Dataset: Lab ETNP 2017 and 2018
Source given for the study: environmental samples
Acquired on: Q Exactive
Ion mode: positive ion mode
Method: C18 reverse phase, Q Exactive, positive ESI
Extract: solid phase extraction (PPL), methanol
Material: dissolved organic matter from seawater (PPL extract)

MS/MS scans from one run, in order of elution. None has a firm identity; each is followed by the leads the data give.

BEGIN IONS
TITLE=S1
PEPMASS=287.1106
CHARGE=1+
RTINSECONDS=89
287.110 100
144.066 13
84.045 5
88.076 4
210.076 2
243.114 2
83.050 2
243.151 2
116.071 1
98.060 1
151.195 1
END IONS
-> Ion formula probably C11H20NaO7+. Another ion of the same compound would help confirm this.

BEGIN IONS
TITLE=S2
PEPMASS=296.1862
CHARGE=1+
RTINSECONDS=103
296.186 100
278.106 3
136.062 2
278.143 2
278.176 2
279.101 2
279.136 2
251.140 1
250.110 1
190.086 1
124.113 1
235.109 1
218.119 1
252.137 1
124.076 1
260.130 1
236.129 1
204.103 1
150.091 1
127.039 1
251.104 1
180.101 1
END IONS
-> Ion formula probably C16H26NO4+.

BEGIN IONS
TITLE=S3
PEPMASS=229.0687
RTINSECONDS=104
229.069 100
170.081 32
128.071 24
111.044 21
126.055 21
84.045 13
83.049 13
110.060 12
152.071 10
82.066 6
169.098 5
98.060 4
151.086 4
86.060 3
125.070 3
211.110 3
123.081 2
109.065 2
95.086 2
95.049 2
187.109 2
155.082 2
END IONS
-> Low-mass fragments fit 152.071 C8H10NO2+, 126.055 C6H8NO2+, 110.060 C6H8NO+, 98.060 C5H8NO+, 86.060 C4H8NO+, 84.045 C4H6NO+, 83.049 C5H7O+, 82.066 C5H8N+. Often a marker: 84.045 (glutamate or glutamine fragment); isomers are possible.

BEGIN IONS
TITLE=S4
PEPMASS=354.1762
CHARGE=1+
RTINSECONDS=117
322.150 100 C13H24NO8+ (CH4O lost)
146.081 82 C6H12NO3+
336.112 25
304.140 25 C13H22NO7+ (CH6O2 lost)
87.044 23 C4H7O2+
114.055 19 C5H8NO2+
337.139 18
337.102 15
318.099 15
336.151 11
96.045 11 C5H6NO+
319.126 11
164.071 10 C9H10NO2+ (C5H18O7 lost)
309.145 8
220.119 8 C9H18NO5+ (C5H10O4 lost)
308.114 7
290.103 7
319.091 7
336.074 7
84.045 7 C4H6NO+
110.061 6 C6H8NO+
322.112 6
END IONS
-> Ion C14H28NO9+, likely [M+H]+ of C14H27NO9; structure open.

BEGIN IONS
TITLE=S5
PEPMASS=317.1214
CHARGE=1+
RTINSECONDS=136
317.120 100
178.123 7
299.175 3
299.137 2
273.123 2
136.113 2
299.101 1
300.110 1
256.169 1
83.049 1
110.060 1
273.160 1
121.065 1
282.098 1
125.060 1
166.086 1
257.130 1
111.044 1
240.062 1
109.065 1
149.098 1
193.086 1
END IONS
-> Low-mass fragments fit 136.113 C9H14N+, 125.060 C7H9O2+, 121.065 C8H9O+, 111.044 C6H7O2+, 110.060 C6H8NO+, 109.065 C7H9O+, 83.049 C5H7O+.

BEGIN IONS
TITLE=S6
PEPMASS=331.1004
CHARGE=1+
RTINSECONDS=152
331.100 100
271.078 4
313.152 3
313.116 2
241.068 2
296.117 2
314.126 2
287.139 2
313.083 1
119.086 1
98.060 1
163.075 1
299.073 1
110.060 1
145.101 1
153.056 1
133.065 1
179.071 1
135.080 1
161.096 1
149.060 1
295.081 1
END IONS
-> Low-mass fragments fit 161.096 C11H13O+, 145.101 C11H13+, 135.080 C9H11O+, 119.086 C9H11+, 110.060 C6H8NO+, 98.060 C5H8NO+.

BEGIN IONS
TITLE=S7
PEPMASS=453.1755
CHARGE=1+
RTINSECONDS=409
453.176 100 C22H29O10+ precursor
375.142 20
357.171 20 C21H25O5+ (CH4O5 lost)
297.113 19
329.139 19 C19H21O5+ (C3H8O5 lost)
315.124 19 C18H19O5+ (C4H10O5 lost)
297.150 17 C19H21O3+ (C3H8O7 lost)
421.143 17
269.118 15 C17H17O3+ (C5H12O7 lost)
109.065 14 C7H9O+
255.102 14 C16H15O3+ (C6H14O7 lost)
343.119 14 C19H19O6+ (C3H10O4 lost)
357.134 14 C20H21O6+ (C2H8O4 lost)
287.129 14 C17H19O4+ (C5H10O6 lost)
229.122 14 C15H17O2+
227.108 13
347.150 13 C19H23O6+ (C3H6O4 lost)
435.156 13
311.129 13 C19H19O4+ (C3H10O6 lost)
301.145 13
225.128 13 C16H17O+
343.151 12
END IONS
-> Ion C22H29O10+, likely [M+H]+ of C22H28O10; structure open.

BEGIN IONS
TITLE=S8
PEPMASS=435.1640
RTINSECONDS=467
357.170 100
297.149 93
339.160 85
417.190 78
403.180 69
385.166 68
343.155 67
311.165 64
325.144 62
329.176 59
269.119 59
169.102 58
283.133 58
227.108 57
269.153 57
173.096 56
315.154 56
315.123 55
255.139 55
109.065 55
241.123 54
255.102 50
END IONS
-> Reads as calcium adduct ion (CaC16H31N2O9+).

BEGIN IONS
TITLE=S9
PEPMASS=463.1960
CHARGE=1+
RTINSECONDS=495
463.200 100 C24H31O9+ precursor
119.086 10 C9H11+
431.167 10
325.144 8 C20H21O4+ (C4H10O5 lost)
297.149 7 C19H21O3+ (C5H10O6 lost)
161.096 7 C11H13O+
189.091 6 C12H13O2+
367.192 6
445.224 6
95.049 6 C6H7O+
173.096 5 C12H13O+
133.101 5 C10H13+
413.198 5
107.086 5 C8H11+
255.102 5 C16H15O3+
157.102 5 C12H13+
215.106 5 C14H15O2+
105.070 5 C8H9+
339.160 5 C21H23O4+ (C3H8O5 lost)
187.112 5 C13H15O+
81.070 5 C6H9+
211.112 5 C15H15O+
END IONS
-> Ion formula probably C24H31O9+.

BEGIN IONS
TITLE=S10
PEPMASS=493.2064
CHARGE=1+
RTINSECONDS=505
493.208 100 C25H33O10+ precursor
107.086 11 C8H11+
461.181 11 C24H29O9+ (CH4O lost)
211.112 11 C15H15O+
157.101 10 C12H13+
159.117 9 C12H15+
433.184 9
161.096 8 C11H13O+
123.081 8 C8H11O+
475.238 8
149.096 8 C10H13O+
173.096 8 C12H13O+
341.139 7 C20H21O5+ (C5H12O5 lost)
135.081 7 C9H11O+
121.101 7 C9H13+
161.060 7 C10H9O2+
337.179 7
213.091 7 C14H13O2+
227.107 6 C15H15O2+
193.086 6 C11H13O3+
109.065 6 C7H9O+
281.118 6 C18H17O3+
END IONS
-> Ion formula probably C25H33O10+. A better scan would help confirm this.

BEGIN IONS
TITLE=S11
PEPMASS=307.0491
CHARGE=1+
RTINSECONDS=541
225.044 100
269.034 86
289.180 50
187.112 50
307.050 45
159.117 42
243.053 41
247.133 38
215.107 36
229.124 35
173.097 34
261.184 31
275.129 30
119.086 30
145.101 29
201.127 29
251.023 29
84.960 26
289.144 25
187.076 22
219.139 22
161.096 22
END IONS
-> Reads as metal adduct ion. A better scan would help confirm this.

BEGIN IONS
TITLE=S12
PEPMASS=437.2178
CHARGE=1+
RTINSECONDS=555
327.160 100 C20H23O4+ (C3H10O4 lost)
299.164 93 C19H23O3+ (C4H10O5 lost)
285.149 76 C18H21O3+ (C5H12O5 lost)
173.096 75 C12H13O+
267.138 72
309.149 71 C20H21O3+ (C3H12O5 lost)
359.187 68 C21H27O5+ (C2H6O3 lost)
123.081 68 C8H11O+
203.107 66 C13H15O2+
119.086 65 C9H11+
211.112 64 C15H15O+
229.123 64 C15H17O2+
107.086 64 C8H11+
225.128 64 C16H17O+
405.192 63 C22H29O7+ (CH4O lost)
213.128 59 C15H17O+
145.101 57 C11H13+
295.133 57
341.175 57 C21H25O4+ (C2H8O4 lost)
313.145 56
257.117 55 C16H17O3+ (C7H16O5 lost)
271.133 55 C17H19O3+ (C6H14O5 lost)
END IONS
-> Ion formula probably C23H33O8+.

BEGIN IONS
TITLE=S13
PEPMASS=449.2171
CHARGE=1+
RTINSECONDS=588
449.220 100 C24H33O8+ precursor
417.190 24
145.101 13 C11H13+
123.080 10 C8H11O+
161.096 10 C11H13O+
133.101 10 C10H13+
265.122 10
371.186 10 C22H27O5+ (C2H6O3 lost)
297.149 10 C19H21O3+ (C5H12O5 lost)
95.086 10 C7H11+
251.143 10 C18H19O+ (C6H14O7 lost)
107.086 9 C8H11+
389.196 9 C22H29O6+ (C2H4O2 lost)
357.170 9 C21H25O5+ (C3H8O3 lost)
173.096 9 C12H13O+
339.158 9
159.117 9 C12H15+
183.117 9 C14H15+
173.133 9 C13H17+
157.102 9 C12H13+
165.091 9 C10H13O2+
171.118 9 C13H15+
END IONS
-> Composition C24H33O8+; not identified further.

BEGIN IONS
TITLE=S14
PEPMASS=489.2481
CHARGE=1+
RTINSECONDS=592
489.251 100 C27H37O8+ precursor
107.086 21 C8H11+
119.086 19 C9H11+
149.096 16 C10H13O+
133.102 16 C10H13+
93.070 16 C7H9+
121.101 15 C9H13+
109.101 15 C8H13+
109.065 15 C7H9O+
171.117 14 C13H15+
173.097 14 C12H13O+
183.117 14 C14H15+
241.124 14 C16H17O2+
157.101 14 C12H13+
123.080 13 C8H11O+
81.070 13 C6H9+
175.075 13 C11H11O2+
95.049 13 C6H7O+
215.108 13 C14H15O2+
457.226 13
95.086 13 C7H11+
177.092 13 C11H13O2+
END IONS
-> Ion formula probably C27H37O8+.

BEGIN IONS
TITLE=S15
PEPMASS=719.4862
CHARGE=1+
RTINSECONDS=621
547.472 100 C35H63O4+ (C3H9O6P lost)
81.070 22 C6H9+
95.086 22 C7H11+
121.101 16 C9H13+
135.117 16 C10H15+
83.086 15 C6H11+
97.101 12 C7H13+
237.222 10 C16H29O+
93.070 8 C7H9+
109.101 8 C8H13+
311.259 8 C19H35O3+
107.086 8 C8H11+
123.117 7 C9H15+
149.133 6 C11H17+
137.133 6 C10H17+
79.055 6 C6H7+
111.117 5 C8H15+
END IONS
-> Ion formula probably C38H72O10P+.
